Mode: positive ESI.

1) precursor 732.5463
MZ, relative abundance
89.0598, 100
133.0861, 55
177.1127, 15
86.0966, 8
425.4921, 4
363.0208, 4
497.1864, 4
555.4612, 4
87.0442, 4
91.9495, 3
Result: [M+NH4]+ of C36H74O13; a weak lead is CCCCCCCCCCCCOCCOCCOCCOCCOCCOCCOCCOCCOCCOCCOCCOCCO or something close to it. Retention time: 6.8 min.
Assigned peaks: 177.1127 = C8H17O4+; 133.0861 = C6H13O3+; 89.0598 = C4H9O2+
Possible structures for C36H74O13 [M+NH4]+ (probability): CCCCCCCCCCCCOCCOCCOCCOCCOCCOCCOCCOCCOCCOCCOCCOCCO (0.58); CCCCCCCCCCCCC(O)COCCOCCOCCOCCOCCOCCOCCOCCOCCOCCOCCO (0.03); not listed (0.39)

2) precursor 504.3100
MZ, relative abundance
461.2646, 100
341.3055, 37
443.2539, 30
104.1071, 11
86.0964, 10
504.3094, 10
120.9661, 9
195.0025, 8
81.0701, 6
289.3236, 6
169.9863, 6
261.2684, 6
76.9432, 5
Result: Fragments with one fitting formula: 104.1071 C5H14NO+, 86.0964 C5H12N+, 81.0701 C6H9+. Formula: undetermined. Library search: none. Retention time: 6.7 min.

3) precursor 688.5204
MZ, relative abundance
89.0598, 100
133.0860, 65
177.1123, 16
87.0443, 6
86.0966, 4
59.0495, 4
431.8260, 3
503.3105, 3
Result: Likely formula C34H70O12 ([M+NH4]+, ion C34H74NO12+). Retention time: 6.8 min.
Assigned peaks: 177.1123 = C8H17O4+; 133.0860 = C6H13O3+; 89.0598 = C4H9O2+; 87.0443 = C4H7O2+
Possible structures for C34H70O12 [M+NH4]+ (probability): CCCCCCCCCCCCOCCOCCOCCOCCOCCOCCOCCOCCOCCOCCOCCO (0.36); CCCCCCCCCCC(C)OCCOCCOCCOCCOCCOCCOCCOCCOCCOCCOCCO (in silico) (0.04); not listed (0.60)

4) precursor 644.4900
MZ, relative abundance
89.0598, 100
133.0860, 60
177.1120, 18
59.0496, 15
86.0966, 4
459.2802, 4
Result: Likely formula C32H66O11 ([M+NH4]+, ion C32H70NO11+). Likely class: Organooxygen compounds. Retention time: 6.9 min.
Assigned peaks: 177.1120 = C8H17O4+; 133.0860 = C6H13O3+; 89.0598 = C4H9O2+; 59.0496 = C3H7O+
Possible structures for C32H66O11 [M+NH4]+ (probability): CCCCCCCCCCCCOCCOCCOCCOCCOCCOCCOCCOCCOCCOCCO (0.37); CC(C)CC(C)CC(CC(C)C)OCCOCCOCCOCCOCCOCCOCCOCCOCCOCCO (0.06); CCCCCCCCCCC(C)OCCOCCOCCOCCOCCOCCOCCOCCOCCOCCO (in silico) (0.04); not listed (0.53)

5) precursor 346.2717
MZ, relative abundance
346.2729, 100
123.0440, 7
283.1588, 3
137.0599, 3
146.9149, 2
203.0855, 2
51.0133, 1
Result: A weak lead: NAE 18:2, C20H37NO2, [M+Na]+. Another ion of the same compound would help confirm this. Retention time: 6.9 min.
Assigned peaks: 346.2729 = C20H37NNaO2+ (precursor); 137.0599 = C8H9O2+; 123.0440 = C7H7O2+

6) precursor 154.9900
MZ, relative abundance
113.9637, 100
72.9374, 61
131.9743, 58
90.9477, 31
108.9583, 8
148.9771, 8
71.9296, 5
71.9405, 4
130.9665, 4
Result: Likely inorganic or metal-containing ion. Retention time: 6.8 min.

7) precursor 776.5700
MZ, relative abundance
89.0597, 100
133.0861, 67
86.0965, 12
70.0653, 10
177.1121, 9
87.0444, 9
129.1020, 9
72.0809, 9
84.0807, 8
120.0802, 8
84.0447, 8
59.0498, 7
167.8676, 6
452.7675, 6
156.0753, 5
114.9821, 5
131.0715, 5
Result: Ion formula probably C38H82NO14+. Retention time: 6.8 min.
Assigned peaks: 177.1121 = C8H17O4+; 133.0861 = C6H13O3+; 89.0597 = C4H9O2+; 87.0444 = C4H7O2+; 59.0498 = C3H7O+
Possible structures for C38H78O14 [M+NH4]+ (probability): CCCCCCCCCCCCOCCOCCOCCOCCOCCOCCOCCOCCOCCOCCOCCOCCOCCO (0.46); not listed (0.54)

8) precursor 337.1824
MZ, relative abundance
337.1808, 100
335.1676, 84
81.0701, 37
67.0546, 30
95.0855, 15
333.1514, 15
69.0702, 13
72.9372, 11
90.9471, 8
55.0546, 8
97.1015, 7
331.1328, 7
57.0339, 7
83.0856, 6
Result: Ranked ion formulas (unconfirmed): C19H29O3S+, score 0.67. Assuming C19H29O3S+: fragment formulas: 97.1015 C7H13+, 95.0855 C7H11+, 83.0856 C6H11+, 81.0701 C6H9+, 69.0702 C5H9+, 67.0546 C5H7+, 57.0339 C3H5O+, 55.0546 C4H7+. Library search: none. Retention time: 6.9 min.

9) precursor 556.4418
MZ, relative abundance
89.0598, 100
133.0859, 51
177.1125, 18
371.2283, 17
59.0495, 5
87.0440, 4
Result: Likely Octaethylene glycol monododecyl ether, CCCCCCCCCCCCOCCOCCOCCOCCOCCOCCOCCOCCO or a close isomer (C28H58O9, [M+NH4]+). Likely class: Organooxygen compounds. Retention time: 6.9 min.
Assigned peaks: 371.2283 = C16H35O9+; 177.1125 = C8H17O4+; 133.0859 = C6H13O3+; 89.0598 = C4H9O2+; 59.0495 = C3H7O+
Possible structures for C28H58O9 [M+NH4]+ (probability): Octaethylene glycol monododecyl ether, CCCCCCCCCCCCOCCOCCOCCOCCOCCOCCOCCOCCO (0.75); not listed (0.25)

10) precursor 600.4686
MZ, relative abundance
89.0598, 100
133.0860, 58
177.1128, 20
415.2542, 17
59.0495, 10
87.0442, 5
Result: Likely Polidocanol, CCCCCCCCCCCCOCCOCCOCCOCCOCCOCCOCCOCCOCCO or a close isomer (C30H62O10, [M+NH4]+). Likely class: Organooxygen compounds. Retention time: 6.9 min.
Assigned peaks: 415.2542 = C18H39O10+; 177.1128 = C8H17O4+; 133.0860 = C6H13O3+; 89.0598 = C4H9O2+; 87.0442 = C4H7O2+; 59.0495 = C3H7O+
Possible structures for C30H62O10 [M+NH4]+ (probability): Polidocanol, CCCCCCCCCCCCOCCOCCOCCOCCOCCOCCOCCOCCOCCO (0.86); not listed (0.14)

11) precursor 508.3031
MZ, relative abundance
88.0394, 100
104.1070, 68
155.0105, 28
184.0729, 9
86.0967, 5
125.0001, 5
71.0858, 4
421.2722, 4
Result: Ion formula probably C24H47NO8P+. Retention time: 6.8 min.
Assigned peaks: 421.2722 = C21H42O6P+; 184.0729 = C5H15NO4P+; 155.0105 = C3H8O5P+; 125.0001 = C2H6O4P+; 104.1070 = C5H14NO+; 88.0394 = C3H6NO2+; 86.0967 = C5H12N+; 71.0858 = C5H11+

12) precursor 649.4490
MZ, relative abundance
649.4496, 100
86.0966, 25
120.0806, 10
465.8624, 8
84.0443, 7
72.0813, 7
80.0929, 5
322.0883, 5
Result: Fragments with one fitting formula: 120.0806 C8H10N+, 86.0966 C5H12N+, 84.0443 C4H6NO+, 72.0813 C4H10N+. Often a marker: 120.0806 (phenylalanine immonium), 86.0966 (leucine or isoleucine immonium), 84.0443 (glutamate or glutamine fragment); isomers are possible. Formula: undetermined. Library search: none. Retention time: 6.9 min.

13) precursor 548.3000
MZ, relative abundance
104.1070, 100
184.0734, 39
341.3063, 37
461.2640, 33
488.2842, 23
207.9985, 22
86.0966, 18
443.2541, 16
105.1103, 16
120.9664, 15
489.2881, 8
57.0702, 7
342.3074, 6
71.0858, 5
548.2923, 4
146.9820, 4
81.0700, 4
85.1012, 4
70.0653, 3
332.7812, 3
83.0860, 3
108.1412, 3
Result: Fragments with one fitting formula: 104.1070 C5H14NO+, 86.0966 C5H12N+, 71.0858 C5H11+, 57.0702 C4H9+. Often a marker: 104.1070 (choline); isomers are possible. Formula: undetermined. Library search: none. Retention time: 6.8 min.

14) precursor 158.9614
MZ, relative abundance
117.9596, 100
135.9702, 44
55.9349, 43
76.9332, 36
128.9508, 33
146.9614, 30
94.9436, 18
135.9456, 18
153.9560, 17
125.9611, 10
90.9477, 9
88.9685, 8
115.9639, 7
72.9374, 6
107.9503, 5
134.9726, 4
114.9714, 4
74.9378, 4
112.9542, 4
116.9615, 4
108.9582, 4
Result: Likely inorganic or metal-containing ion. Retention time: 6.8 min.

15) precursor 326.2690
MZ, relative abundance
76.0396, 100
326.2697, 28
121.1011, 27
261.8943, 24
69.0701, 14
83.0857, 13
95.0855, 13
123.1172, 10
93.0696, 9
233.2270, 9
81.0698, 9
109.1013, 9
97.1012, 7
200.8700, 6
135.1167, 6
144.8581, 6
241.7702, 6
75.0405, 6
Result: Likely the lipid FA 17:1 amide of glycine (C19H35NO3, [M+H]+). Retention time: 6.8 min.
Assigned peaks: 326.2697 = C19H36NO3+ (precursor); 233.2270 = C17H29+; 135.1167 = C10H15+; 123.1172 = C9H15+; 121.1011 = C9H13+; 109.1013 = C8H13+; 97.1012 = C7H13+; 95.0855 = C7H11+; 93.0696 = C7H9+; 83.0857 = C6H11+; 81.0698 = C6H9+; 76.0396 = C2H6NO2+; 69.0701 = C5H9+

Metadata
Sample origin: Mus musculus
Mass spectrometer: Q Exactive
Study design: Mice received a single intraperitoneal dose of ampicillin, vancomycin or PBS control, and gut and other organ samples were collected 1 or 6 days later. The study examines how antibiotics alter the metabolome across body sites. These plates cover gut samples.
Extract: methanol-water (1:1)
Method: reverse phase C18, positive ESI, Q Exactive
Material: caecum
Title: ABX 3D Mouse Plates 1-16
